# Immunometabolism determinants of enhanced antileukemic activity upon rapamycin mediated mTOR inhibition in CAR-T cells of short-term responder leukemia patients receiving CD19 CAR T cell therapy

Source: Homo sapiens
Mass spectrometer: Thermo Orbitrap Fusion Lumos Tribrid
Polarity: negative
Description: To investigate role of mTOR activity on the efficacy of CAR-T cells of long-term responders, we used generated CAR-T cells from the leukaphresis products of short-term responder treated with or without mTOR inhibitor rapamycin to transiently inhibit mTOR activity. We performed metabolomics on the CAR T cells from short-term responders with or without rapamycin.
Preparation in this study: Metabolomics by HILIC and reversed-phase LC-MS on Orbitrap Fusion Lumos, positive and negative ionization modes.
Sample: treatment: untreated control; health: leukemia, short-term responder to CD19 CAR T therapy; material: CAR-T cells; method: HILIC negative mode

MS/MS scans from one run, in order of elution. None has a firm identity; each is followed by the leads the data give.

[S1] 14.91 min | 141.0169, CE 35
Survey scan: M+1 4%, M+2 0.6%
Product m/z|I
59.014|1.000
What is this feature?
Likely salt cluster ion: C4H6O4Na-. (p = 0.97)

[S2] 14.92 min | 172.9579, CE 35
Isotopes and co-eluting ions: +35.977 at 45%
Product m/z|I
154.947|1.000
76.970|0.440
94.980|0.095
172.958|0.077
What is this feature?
Likely inorganic or metal-containing ion. (p = 0.80)

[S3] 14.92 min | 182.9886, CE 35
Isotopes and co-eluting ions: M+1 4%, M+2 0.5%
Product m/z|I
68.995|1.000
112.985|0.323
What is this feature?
Composition C3HF6O2-; not identified further. This scan alone may not settle the call. (p = 0.93).
Annotated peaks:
  68.995 CF3- (loss of C2HF3O2)
  112.985 C2F3O2- (loss of CHF3)

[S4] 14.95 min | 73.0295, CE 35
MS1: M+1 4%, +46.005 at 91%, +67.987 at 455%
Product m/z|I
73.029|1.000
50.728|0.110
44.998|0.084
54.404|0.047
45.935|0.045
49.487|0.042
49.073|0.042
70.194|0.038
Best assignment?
Composition C3H5O2-; not identified further. May be an in-source fragment.

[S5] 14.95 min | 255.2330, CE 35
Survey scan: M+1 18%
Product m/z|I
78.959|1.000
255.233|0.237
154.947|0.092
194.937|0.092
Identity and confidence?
Best ion formula, uncertain: C16H31O2-. Much of the strong signal is not assigned to this ion.

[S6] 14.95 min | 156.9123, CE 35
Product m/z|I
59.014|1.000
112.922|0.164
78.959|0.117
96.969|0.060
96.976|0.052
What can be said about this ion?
Formula: undetermined. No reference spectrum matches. The spectrum may be mixed.

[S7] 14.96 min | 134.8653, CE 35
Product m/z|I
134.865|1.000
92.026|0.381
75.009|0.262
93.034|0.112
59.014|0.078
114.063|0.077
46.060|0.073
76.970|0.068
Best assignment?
Formula: undetermined. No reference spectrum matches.

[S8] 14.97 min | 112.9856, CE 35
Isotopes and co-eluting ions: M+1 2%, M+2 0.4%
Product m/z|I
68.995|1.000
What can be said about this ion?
[M-H]- of C2HF3O2, probably Trifluoroacetic acid, O=C(O)C(F)(F)F. Class: Carboxylic acids and derivatives. (p = 0.76).
Chance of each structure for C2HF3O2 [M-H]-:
  Trifluoroacetic acid, O=C(O)C(F)(F)F 76%
  something else 24%
Annotated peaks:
  68.995 CF3- (loss of CO2)

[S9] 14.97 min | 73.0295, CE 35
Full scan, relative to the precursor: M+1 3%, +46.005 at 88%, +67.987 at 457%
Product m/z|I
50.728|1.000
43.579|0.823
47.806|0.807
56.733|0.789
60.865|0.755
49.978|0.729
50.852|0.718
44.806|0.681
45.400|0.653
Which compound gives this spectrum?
Composition C3H5O2-; not identified further. This scan alone may not settle the call. Much of the strong signal is not assigned to this ion.

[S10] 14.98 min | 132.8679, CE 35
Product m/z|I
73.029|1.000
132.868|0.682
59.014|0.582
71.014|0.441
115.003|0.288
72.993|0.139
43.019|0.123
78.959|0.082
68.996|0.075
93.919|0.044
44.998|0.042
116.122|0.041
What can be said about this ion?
Formula: undetermined. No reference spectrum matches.

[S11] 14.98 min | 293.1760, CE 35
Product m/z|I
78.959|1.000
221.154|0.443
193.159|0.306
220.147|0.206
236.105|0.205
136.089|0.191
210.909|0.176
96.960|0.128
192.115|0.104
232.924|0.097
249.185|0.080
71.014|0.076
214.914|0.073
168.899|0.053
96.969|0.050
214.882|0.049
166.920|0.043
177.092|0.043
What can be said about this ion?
C17H25O4-; most likely C17H26O4 as [M-H]-. No structure assigned. (p = 0.95) The spectrum may be mixed.
Chance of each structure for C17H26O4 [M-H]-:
  CC(C)(C)C1=CC(O)(CCC(=O)O)C=C(C(C)(C)C)C1=O 26%
  2-(3,5-ditert-butyl-4-hydroxyphenoxy)propanoic acid, CC(Oc1cc(C(C)(C)C)c(O)c(C(C)(C)C)c1)C(=O)O 3%
  something else 71%
Annotated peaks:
  71.014 C3H3O2-
  136.089 C9H12O-•
  177.092 C11H13O2- (loss of C6H12O2)
  192.115 C12H16O2-•
  193.159 C13H21O- (loss of C4H4O3)
  220.147 C14H20O2-•
  221.154 C14H21O2- (loss of C3H4O2)
  236.105 C13H16O4-•
  249.185 C16H25O2- (loss of CO2)

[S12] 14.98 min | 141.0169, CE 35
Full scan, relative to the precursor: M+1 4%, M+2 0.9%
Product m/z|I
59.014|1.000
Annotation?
Likely salt cluster ion: C4H6O4Na-. (p = 0.97)

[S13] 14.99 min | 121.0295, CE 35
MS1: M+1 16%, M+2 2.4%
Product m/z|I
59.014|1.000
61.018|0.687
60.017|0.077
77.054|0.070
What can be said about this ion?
C7H5O2-; most likely C7H6O2 as [M-H]-. No structure assigned.

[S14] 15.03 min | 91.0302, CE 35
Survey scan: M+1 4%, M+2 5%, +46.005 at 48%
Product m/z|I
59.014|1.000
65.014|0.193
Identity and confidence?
Composition C5H3N2-; not identified further. This scan alone may not settle the call. Much of the strong signal is not assigned to this ion.

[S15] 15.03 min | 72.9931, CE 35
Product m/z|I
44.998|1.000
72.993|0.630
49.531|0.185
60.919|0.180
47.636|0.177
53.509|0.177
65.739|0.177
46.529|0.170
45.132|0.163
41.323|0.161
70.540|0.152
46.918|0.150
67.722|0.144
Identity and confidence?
Composition C2HO3-; not identified further. May be an in-source fragment. The spectrum may be mixed.

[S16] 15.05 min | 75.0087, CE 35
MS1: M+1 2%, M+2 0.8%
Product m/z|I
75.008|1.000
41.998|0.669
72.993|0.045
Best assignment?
Best ion formula, uncertain: C2H3O3-.

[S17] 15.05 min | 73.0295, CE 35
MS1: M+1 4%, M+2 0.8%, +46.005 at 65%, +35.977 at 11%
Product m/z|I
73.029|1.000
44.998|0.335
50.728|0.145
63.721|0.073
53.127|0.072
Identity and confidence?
Composition C3H5O2-; not identified further. This scan alone may not settle the call. (p = 0.98).
Chance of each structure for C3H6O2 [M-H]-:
  propionate, CCC(=O)O 9%
  Hydroxyacetone, CC(=O)CO 5%
  Methyl acetate, COC(C)=O 3%
  something else 83%
Annotated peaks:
  44.998 CHO2- (loss of C2H4)
  73.029 C3H5O2- precursor

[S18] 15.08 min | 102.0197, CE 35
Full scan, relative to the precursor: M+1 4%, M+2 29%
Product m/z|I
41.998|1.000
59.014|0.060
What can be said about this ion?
Composition C3H4NO3-; not identified further. (p = 0.97).
Annotated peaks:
  41.998 CNO- (loss of C2H4O2)
  59.014 C2H3O2- (loss of HNCO)

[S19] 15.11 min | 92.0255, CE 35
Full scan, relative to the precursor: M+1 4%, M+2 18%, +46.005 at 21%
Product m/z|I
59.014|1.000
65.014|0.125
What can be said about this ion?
Composition C4H2N3-; not identified further. This scan alone may not settle the call. Much of the strong signal is not assigned to this ion.
